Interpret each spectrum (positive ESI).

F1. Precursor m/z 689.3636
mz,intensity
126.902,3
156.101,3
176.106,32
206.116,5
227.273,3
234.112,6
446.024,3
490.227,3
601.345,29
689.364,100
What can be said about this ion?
Tentative formulas, best first: C36H53N2O11+ (53% of fragment height). By mass alone: 156.101 C8H14NO2+. Retention 5.5 min.

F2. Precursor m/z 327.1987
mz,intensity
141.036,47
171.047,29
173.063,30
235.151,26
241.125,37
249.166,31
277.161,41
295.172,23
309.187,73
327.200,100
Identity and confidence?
Precursor loses H2O to 309.187, CH4O to 295.172. Retention 4.6 min.

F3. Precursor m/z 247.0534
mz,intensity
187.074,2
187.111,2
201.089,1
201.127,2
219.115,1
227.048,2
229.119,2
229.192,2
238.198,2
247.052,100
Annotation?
Not annotated. Retention 4.6 min.

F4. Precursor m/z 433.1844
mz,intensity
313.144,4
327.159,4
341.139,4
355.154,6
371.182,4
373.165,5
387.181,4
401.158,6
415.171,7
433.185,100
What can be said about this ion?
Ion formula C23H29O8+; adduct and structure open. A better scan would help confirm this. Retention 6.1 min.

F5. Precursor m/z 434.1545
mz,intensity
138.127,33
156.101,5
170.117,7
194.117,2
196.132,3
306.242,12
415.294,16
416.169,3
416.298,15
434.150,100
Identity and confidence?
By mass alone: 170.117 C9H16NO2+, 156.101 C8H14NO2+, 138.127 C9H16N+. Retention 4.9 min.

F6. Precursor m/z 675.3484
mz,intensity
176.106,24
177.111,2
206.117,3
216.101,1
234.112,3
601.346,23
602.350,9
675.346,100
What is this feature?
Tentative formulas, best first: C36H55N2O6S2+ (100% of fragment height). Precursor loses C2H2O3 to 601.346. Retention 4.9 min.

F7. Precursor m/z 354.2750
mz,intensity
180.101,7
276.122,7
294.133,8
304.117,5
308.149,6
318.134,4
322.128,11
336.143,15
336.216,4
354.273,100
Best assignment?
No annotation. Retention 4.4 min.

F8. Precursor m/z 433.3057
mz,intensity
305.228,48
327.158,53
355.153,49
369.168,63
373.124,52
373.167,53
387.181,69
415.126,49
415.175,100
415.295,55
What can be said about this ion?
Ion formula C25H41N2O4+; adduct and structure open. A better scan would help confirm this. Retention 5.3 min.

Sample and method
Source given for the study: environmental samples
Mass spectrometer: LTQ Orbitrap Elite
Study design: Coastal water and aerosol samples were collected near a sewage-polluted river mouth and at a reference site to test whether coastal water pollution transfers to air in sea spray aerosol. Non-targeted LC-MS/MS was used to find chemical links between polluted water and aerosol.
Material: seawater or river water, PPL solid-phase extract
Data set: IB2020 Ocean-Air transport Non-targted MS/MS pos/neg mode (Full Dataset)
